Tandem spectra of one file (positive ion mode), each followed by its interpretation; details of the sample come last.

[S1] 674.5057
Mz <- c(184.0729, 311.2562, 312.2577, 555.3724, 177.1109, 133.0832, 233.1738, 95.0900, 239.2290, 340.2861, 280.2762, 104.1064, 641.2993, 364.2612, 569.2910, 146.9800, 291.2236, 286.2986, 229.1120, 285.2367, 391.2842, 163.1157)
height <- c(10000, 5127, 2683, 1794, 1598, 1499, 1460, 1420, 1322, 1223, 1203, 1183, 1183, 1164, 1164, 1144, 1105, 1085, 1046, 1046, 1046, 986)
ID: Fragments with one fitting formula: 104.1064 C5H14NO+. Eluted at 1.8 min.

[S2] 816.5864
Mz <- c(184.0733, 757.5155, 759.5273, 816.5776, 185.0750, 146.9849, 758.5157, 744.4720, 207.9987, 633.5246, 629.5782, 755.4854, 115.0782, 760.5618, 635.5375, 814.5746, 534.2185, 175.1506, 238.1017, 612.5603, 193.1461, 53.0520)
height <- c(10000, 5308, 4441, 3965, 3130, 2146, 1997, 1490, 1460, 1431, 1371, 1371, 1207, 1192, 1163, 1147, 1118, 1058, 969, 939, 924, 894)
label <- c(NA, "C43H75NaO7P+ loss of C3H9N", "C43H77NaO7P+ loss of C3H7N", NA, NA, NA, NA, NA, "C3H8NNaO6P+", NA, NA, NA, NA, NA, NA, NA, NA, NA, NA, NA, NA, NA)
ID: Tentative composition C46H84NNaO7P+. This ion alone may not settle the call. Eluted at 2.0 min.

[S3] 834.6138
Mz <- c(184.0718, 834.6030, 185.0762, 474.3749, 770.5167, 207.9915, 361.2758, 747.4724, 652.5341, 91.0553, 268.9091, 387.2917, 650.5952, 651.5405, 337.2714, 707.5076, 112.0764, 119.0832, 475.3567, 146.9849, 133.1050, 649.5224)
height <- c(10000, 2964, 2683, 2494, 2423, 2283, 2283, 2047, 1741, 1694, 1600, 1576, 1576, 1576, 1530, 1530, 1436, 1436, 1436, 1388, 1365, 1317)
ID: Fragments with one fitting formula: 112.0764 C6H10NO+, 91.0553 C7H7+. Often a marker: 91.0553 (benzyl or tropylium); isomers are possible. Eluted at 2.0 min.

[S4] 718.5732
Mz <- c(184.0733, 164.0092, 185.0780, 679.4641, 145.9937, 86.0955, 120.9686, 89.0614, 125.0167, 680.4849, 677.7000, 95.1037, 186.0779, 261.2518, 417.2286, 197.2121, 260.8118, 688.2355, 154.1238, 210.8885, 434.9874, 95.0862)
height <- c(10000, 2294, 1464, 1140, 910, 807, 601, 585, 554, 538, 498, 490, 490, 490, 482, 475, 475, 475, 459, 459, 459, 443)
label <- c(NA, NA, NA, NA, NA, "C5H12N+", "C2H2O4P+", NA, NA, NA, NA, NA, NA, NA, NA, NA, NA, NA, NA, NA, NA, "C7H11+")
ID: Ion C40H81NO7P+, likely [M+H]+ of C40H80NO7P; structure open. Likely class: Glycerophospholipids. Eluted at 2.2 min.

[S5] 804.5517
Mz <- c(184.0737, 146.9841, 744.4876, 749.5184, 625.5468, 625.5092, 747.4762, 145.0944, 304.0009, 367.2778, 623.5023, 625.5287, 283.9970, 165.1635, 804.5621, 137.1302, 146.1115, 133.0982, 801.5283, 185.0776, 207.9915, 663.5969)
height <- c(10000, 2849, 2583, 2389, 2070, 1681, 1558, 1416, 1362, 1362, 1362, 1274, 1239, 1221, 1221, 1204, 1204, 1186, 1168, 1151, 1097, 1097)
label <- c(NA, NA, NA, NA, NA, NA, NA, NA, "C13H7NO6P+", NA, NA, "C38H74O4P+ loss of C8H5NO4", "C10H7NO7P+", "C12H21+", "C46H79NO8P+ precursor", NA, NA, NA, NA, NA, "C9H5O4P+•", "C45H77NO2+•")
ID: Tentative composition C46H79NO8P+. Likely class: Glycerophospholipids. Eluted at 2.2 min.

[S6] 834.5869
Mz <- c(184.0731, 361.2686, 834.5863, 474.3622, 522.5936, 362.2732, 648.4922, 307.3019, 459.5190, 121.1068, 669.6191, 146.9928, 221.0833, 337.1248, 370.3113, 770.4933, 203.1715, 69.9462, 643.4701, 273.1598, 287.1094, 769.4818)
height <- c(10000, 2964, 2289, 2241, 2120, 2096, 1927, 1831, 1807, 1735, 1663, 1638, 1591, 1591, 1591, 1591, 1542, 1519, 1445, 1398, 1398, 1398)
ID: Unknown. Eluted at 2.3 min.

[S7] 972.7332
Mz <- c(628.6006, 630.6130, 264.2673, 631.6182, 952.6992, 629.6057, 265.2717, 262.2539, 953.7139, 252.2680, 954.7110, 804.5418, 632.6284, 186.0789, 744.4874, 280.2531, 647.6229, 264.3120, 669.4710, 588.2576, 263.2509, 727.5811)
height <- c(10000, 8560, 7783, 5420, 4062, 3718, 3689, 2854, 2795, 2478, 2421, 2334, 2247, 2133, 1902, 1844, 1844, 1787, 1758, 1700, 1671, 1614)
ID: Probably Hex2Cer 42:2;O2, C54H101NO13, as [M+H]+. Eluted at 2.6 min.

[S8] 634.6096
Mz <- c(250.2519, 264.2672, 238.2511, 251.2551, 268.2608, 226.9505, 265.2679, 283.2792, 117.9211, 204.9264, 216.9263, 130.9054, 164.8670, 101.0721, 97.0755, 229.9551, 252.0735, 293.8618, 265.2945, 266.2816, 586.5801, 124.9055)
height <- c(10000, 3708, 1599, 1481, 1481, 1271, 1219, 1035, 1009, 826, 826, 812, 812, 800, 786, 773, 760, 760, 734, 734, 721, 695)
label <- c("C17H32N+", "C18H34N+", NA, NA, NA, NA, NA, NA, NA, NA, NA, NA, NA, NA, NA, NA, NA, NA, NA, NA, NA, NA)
ID: Tentative composition C41H80NO3+. Eluted at 3.6 min.

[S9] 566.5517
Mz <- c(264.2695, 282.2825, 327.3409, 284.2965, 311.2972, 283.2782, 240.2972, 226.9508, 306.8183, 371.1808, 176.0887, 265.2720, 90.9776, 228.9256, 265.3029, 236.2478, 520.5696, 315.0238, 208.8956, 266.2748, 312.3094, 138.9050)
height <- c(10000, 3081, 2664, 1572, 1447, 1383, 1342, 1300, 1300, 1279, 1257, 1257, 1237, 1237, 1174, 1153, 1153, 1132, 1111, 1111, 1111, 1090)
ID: Tentatively the lipid Cer 36:1;O2 (C36H71NO3, [M+H]+). Some main peaks are unassigned, so the spectrum may be mixed. Eluted at 3.7 min.

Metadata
MS platform: maXis
This injection: run type: blank; method: C18 reversed-phase, positive ESI, maXis qTOF
Dataset: Cross Sectional CF Sputum Samples
Keywords: cystic fibrosis, sputum
